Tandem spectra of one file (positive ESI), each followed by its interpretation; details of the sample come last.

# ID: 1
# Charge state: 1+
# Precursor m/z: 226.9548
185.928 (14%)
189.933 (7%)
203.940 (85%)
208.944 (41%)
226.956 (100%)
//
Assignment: Reads as inorganic or metal-containing ion. Estimated probability 0.80. Retention time: 2 s.

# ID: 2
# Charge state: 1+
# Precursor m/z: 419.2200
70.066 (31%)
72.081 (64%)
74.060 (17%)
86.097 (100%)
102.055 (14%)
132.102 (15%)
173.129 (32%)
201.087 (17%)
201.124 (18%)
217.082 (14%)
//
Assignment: Fragments with one fitting formula: 173.129 C8H17N2O2+, 132.102 C6H14NO2+, 102.055 C4H8NO2+, 86.097 C5H12N+, 74.060 C3H8NO+, 72.081 C4H10N+, 70.066 C4H8N+. Often a marker: 86.097 (leucine or isoleucine immonium), 70.066 (proline immonium); isomers are possible. Formula candidates: C19H35N2O6S+, score 0.08. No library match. Retention time: 31 s.

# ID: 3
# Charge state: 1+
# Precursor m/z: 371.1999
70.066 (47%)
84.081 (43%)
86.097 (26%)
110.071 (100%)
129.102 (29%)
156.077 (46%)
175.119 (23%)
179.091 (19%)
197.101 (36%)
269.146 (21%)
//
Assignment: Fragments with one fitting formula: 156.077 C6H10N3O2+, 129.102 C6H13N2O+, 110.071 C5H8N3+, 86.097 C5H12N+, 84.081 C5H10N+, 70.066 C4H8N+. Often a marker: 110.071 (histidine immonium), 86.097 (leucine or isoleucine immonium), 84.081 (lysine or pipecolate immonium); isomers are possible. Formula: undetermined. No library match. Retention time: 14 s.

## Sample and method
Species: Mus musculus
MS platform: Q Exactive
Run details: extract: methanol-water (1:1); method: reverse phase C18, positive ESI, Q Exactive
Study: ABX 3D Mouse Plates 1-16
